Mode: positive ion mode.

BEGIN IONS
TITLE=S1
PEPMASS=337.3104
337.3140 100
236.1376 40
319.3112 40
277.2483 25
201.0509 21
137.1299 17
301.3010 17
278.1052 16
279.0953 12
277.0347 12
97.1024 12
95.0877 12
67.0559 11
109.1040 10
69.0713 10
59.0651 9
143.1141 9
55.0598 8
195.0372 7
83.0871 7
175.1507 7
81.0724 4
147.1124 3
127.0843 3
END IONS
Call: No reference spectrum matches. No formula scored well. By mass alone: 97.1024 C7H13+. Retention time: 1.5 min.

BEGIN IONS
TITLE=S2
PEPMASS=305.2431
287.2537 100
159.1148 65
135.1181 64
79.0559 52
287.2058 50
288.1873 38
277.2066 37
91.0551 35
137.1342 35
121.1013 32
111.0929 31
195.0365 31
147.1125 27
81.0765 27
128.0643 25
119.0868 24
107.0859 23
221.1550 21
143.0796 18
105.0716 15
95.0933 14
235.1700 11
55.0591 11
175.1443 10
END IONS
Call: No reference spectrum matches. No formula scored well. By mass alone: 147.1125 C6H15N2O2+, 91.0551 C7H7+. Retention time: 1.0 min.

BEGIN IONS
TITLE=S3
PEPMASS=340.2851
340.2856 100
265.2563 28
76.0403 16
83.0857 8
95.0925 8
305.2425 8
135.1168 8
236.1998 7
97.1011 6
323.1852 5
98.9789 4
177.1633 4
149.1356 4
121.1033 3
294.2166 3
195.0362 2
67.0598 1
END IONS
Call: Ion formula C20H38NO3+; adduct and structure open. Retention time: 1.5 min.

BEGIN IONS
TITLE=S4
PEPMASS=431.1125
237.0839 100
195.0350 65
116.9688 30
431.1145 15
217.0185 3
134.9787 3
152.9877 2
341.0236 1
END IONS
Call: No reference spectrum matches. Tentative formulas, best first: C21H18F3N4OS+, score 0.25. Retention time: 1.3 min.

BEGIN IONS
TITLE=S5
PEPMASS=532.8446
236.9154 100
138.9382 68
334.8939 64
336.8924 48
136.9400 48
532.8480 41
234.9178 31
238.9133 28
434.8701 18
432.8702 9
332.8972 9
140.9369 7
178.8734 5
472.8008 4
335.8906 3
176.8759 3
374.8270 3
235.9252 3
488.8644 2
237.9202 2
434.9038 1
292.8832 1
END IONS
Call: Reads as inorganic or metal-containing ion. Estimated probability 0.80. Retention time: 0.5 min.

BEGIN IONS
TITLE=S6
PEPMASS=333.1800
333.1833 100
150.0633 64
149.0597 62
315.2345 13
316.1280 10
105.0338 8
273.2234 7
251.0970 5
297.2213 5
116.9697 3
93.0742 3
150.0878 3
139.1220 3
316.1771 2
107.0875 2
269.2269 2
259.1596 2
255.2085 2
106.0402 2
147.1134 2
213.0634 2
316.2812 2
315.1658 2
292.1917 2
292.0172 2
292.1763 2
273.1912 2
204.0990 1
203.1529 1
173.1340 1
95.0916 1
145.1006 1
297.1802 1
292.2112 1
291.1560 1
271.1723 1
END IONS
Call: Best ion formula, uncertain: C18H25N2O4+. The call may need more than this one scan. Estimated probability 0.62. Retention time: 0.8 min.
Peaks:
105.0338 C7H5O+
149.0597 C9H9O2+
333.1833 precursor

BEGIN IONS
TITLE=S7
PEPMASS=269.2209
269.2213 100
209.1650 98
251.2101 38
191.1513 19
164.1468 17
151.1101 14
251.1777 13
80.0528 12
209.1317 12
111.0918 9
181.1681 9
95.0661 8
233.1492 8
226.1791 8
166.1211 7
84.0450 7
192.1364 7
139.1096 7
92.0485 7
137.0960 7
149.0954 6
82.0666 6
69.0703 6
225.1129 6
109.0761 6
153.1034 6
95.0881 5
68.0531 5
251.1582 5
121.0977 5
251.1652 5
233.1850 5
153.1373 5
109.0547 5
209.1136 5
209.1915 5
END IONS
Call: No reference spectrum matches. No formula scored well. Mass differences fit H2O to 251.2101. By mass alone: 111.0918 C6H11N2+, 109.0761 C6H9N2+, 69.0703 C5H9+. Retention time: 0.6 min.

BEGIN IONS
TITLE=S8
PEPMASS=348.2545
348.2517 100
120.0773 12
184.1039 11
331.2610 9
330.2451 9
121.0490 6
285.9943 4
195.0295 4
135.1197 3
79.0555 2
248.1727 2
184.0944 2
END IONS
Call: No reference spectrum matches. No formula scored well. Mass differences fit H2O to 330.2451. By mass alone: 79.0555 C6H7+. Retention time: 1.0 min.

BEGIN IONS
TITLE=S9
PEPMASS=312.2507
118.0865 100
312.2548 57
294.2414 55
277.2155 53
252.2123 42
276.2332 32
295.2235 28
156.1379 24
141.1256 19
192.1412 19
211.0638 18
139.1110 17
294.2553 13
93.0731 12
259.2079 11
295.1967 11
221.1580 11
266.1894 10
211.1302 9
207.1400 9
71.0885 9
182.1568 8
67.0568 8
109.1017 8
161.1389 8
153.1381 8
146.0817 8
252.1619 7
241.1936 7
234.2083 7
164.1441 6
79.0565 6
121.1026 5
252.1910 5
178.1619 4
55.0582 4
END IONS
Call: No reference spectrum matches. Tentative formulas, best first: C16H35NNaO3+, score 0.12. Mass differences fit H2O to 294.2414, H2O + NH3 to 277.2155. By mass alone: 118.0865 C5H12NO2+, 109.1017 C8H13+. Retention time: 1.0 min.

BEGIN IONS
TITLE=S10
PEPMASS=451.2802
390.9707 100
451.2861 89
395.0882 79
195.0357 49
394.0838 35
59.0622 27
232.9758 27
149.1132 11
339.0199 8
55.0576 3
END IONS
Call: Best ion formula, uncertain: C27H40NaO4+. This ion alone may not settle the call. Retention time: 1.5 min.

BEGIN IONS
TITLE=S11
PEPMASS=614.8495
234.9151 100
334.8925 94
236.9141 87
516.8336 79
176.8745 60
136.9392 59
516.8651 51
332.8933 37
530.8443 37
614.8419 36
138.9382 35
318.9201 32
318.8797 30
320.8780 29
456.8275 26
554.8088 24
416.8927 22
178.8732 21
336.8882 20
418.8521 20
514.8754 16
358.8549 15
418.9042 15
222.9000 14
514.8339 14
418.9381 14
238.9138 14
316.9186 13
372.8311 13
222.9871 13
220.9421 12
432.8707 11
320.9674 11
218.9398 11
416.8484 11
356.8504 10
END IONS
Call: Reads as inorganic or metal-containing ion. Estimated probability 0.80. Retention time: 0.5 min.

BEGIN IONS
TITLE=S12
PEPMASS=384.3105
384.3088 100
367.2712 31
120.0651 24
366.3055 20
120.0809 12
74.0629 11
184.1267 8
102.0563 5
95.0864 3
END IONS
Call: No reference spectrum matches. No formula scored well. By mass alone: 120.0809 C8H10N+, 120.0651 C4H10NO3+, 102.0563 C4H8NO2+, 95.0864 C7H11+. Retention time: 1.5 min.

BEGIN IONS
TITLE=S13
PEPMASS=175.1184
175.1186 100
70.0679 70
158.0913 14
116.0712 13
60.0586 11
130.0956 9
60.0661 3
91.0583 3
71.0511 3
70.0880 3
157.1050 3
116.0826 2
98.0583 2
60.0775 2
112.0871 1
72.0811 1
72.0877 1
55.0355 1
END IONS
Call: Best ion formula, uncertain: C6H15N4O2+. This scan alone may not settle the call. Retention time: 0.6 min.

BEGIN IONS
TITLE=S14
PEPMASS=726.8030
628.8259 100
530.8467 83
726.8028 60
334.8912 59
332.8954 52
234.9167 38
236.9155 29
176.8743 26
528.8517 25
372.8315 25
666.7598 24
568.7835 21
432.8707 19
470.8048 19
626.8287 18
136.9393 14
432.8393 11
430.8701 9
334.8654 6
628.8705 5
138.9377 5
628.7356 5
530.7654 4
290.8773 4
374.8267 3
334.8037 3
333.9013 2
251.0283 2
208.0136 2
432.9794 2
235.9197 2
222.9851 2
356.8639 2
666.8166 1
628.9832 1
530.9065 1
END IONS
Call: Likely salt cluster ion: C7H13O22P2Na6K2+. Estimated probability 0.54. Retention time: 0.6 min.

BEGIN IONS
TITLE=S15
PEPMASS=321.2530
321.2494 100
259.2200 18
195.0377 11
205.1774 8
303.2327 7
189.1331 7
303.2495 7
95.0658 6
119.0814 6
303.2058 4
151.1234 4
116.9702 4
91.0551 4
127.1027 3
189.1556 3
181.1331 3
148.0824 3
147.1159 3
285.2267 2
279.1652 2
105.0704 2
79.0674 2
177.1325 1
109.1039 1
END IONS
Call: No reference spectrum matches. No formula scored well. By mass alone: 151.1234 C9H15N2+, 119.0814 C4H11N2O2+, 105.0704 C8H9+, 91.0551 C7H7+. Retention time: 1.0 min.

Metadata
Organism listed for the study: Homo sapiens/Rattus norvegicus
Method: QTOF positive mode
Data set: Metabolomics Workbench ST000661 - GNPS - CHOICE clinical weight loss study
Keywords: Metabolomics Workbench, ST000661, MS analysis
